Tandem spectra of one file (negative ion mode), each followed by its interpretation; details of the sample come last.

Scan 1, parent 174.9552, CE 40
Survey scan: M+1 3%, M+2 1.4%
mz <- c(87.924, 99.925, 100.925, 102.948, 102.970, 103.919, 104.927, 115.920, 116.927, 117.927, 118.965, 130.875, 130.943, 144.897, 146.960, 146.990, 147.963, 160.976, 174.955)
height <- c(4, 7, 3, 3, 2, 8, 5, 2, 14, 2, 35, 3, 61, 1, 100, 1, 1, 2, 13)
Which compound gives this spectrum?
Reads as inorganic or metal-containing ion. Estimated probability 0.80. Retention time: 91 s.

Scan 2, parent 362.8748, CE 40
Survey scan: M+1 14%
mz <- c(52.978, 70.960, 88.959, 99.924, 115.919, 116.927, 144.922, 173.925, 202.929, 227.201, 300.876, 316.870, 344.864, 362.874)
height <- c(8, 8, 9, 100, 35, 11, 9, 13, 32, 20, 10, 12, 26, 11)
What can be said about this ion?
Reads as inorganic or metal-containing ion. Estimated probability 0.80. Retention time: 91 s.

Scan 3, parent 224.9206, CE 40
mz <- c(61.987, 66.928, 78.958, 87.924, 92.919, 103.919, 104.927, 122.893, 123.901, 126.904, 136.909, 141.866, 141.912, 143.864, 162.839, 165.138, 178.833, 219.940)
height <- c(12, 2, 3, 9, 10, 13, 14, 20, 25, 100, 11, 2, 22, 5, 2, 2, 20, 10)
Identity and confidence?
Reads as inorganic or metal-containing ion. Estimated probability 0.80. The spectrum may be mixed. Retention time: 91 s.

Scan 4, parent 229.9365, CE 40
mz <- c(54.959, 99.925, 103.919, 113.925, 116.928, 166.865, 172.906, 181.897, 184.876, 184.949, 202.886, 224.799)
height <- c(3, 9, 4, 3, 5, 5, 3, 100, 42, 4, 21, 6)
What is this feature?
Reads as inorganic or metal-containing ion. Estimated probability 0.80. The spectrum may be mixed. Retention time: 91 s.

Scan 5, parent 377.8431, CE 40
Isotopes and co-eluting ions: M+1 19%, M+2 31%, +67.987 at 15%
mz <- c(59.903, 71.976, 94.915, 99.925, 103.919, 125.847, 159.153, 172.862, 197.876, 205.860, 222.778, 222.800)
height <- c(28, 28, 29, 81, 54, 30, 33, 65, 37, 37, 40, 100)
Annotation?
Reads as inorganic or metal-containing ion. Estimated probability 0.65. Retention time: 91 s.

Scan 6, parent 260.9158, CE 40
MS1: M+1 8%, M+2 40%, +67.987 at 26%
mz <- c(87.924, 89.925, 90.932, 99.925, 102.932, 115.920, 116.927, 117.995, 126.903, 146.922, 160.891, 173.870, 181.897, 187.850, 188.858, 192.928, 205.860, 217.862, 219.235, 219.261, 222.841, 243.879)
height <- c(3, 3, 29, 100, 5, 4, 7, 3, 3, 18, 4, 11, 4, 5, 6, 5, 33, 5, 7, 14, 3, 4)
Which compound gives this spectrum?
Reads as inorganic or metal-containing ion. Estimated probability 0.80. Retention time: 92 s.

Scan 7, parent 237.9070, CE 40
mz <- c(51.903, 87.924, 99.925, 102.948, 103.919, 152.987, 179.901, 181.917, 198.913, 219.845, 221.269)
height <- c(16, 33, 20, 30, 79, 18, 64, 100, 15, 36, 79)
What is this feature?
Reads as inorganic or metal-containing ion. Estimated probability 0.80. The spectrum may be mixed. Retention time: 92 s.

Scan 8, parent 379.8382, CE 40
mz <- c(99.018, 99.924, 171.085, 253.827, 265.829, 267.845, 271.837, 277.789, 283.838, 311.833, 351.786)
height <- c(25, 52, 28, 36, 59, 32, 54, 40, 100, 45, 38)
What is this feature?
Reads as inorganic or metal-containing ion. Estimated probability 0.65. The spectrum may be mixed. Retention time: 92 s.

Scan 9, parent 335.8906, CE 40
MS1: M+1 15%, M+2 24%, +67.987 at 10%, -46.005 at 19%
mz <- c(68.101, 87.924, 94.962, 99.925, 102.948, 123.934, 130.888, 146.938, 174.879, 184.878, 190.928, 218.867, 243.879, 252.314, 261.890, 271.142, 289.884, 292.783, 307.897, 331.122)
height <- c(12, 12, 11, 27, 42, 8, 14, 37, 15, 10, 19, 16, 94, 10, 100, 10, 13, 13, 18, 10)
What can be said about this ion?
Reads as inorganic or metal-containing ion. Estimated probability 0.80. Retention time: 92 s.

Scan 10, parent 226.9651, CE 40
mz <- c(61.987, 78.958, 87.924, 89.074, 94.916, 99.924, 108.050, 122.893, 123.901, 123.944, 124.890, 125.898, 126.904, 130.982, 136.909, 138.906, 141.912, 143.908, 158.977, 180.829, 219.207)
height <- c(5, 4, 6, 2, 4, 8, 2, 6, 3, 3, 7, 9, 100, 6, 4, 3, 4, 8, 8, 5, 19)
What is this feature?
Reads as inorganic or metal-containing ion. Estimated probability 0.80. The spectrum may be mixed. Retention time: 93 s.

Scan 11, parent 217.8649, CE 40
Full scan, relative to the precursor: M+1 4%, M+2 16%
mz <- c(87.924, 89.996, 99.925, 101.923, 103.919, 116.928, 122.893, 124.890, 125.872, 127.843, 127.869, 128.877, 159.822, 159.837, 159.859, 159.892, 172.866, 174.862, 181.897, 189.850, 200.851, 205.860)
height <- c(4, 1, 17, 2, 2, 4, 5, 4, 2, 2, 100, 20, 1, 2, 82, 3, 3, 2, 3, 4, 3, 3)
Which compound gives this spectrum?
Reads as inorganic or metal-containing ion. Estimated probability 0.80. Retention time: 93 s.

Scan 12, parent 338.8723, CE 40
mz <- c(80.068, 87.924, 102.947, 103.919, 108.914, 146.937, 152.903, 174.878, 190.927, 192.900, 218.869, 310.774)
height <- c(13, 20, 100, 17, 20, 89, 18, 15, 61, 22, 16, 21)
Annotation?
Reads as inorganic or metal-containing ion. Estimated probability 0.80. The spectrum may be mixed. Retention time: 93 s.

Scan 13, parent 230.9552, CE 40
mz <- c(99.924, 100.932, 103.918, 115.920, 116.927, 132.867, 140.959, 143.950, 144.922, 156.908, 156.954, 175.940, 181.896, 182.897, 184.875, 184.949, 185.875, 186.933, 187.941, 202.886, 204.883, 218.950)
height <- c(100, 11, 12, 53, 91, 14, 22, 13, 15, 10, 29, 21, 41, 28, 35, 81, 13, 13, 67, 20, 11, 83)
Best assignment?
Reads as inorganic or metal-containing ion. Estimated probability 0.80. The spectrum may be mixed. Retention time: 94 s.

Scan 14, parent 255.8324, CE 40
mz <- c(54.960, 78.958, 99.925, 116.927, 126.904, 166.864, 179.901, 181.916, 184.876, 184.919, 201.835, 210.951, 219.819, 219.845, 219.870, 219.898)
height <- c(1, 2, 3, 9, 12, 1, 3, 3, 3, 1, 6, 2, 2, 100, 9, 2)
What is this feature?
Reads as inorganic or metal-containing ion. Estimated probability 0.65. The spectrum may be mixed. Retention time: 94 s.

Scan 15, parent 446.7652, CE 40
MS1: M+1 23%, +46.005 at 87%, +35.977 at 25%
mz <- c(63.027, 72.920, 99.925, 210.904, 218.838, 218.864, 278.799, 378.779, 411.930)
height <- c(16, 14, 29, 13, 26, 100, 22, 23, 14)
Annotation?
Reads as inorganic or metal-containing ion. Estimated probability 0.65. Retention time: 95 s.

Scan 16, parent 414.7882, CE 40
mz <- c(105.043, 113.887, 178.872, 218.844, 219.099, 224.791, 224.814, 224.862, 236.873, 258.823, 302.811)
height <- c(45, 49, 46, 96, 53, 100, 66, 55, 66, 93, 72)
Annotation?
Reads as inorganic or metal-containing ion. Estimated probability 0.65. Retention time: 95 s.

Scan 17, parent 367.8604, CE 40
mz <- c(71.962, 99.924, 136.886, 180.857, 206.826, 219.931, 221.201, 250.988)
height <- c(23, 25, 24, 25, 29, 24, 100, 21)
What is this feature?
Reads as inorganic or metal-containing ion. Estimated probability 0.65. The spectrum may be mixed. Retention time: 95 s.

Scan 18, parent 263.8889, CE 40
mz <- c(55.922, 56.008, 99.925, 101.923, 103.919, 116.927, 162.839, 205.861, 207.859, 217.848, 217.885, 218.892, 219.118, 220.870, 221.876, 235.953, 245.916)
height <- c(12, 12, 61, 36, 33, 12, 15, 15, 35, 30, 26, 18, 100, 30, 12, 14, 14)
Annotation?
Reads as inorganic or metal-containing ion. Estimated probability 0.65. The spectrum may be mixed. Retention time: 95 s.

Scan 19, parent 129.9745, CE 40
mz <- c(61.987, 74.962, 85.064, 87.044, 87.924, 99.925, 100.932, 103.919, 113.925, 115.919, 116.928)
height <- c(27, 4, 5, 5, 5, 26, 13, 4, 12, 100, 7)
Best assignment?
Reads as inorganic or metal-containing ion. Estimated probability 0.80. The spectrum may be mixed. Retention time: 95 s.

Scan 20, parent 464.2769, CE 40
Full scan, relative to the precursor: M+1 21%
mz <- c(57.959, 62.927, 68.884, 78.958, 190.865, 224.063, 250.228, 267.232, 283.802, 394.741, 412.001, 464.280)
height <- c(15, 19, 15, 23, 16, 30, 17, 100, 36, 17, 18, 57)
ion <- c(NA, NA, NA, "O3P-", NA, NA, NA, "C17H31O2-", NA, NA, NA, "precursor")
Which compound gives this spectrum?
Probably LPE 17:1, C22H44NO7P, as [M-H]-. Estimated probability 0.75. Retention time: 95 s.

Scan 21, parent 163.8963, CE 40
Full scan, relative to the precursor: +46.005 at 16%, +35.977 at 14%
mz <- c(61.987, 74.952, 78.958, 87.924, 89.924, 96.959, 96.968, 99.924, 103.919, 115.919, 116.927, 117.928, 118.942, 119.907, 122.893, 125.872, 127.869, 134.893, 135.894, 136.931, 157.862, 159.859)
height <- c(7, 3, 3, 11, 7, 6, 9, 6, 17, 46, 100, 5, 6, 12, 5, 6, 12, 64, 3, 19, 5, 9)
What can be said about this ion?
Reads as inorganic or metal-containing ion. Estimated probability 0.80. Retention time: 95 s.

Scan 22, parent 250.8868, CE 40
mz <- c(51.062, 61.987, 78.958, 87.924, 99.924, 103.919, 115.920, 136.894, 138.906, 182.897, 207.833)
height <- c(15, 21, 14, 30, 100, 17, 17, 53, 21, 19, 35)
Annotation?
Reads as inorganic or metal-containing ion. Estimated probability 0.80. The spectrum may be mixed. Retention time: 96 s.

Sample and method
Organism or sample type: Edwardsiella tarda
Acquired on: Agilent 6470A
Run details: material: Bacterial cells; time: 5 h; medium: M9 minimal medium; treatment: exogenous L-arginine; strain: ATCC 15947; sample source: Wild-type
Project: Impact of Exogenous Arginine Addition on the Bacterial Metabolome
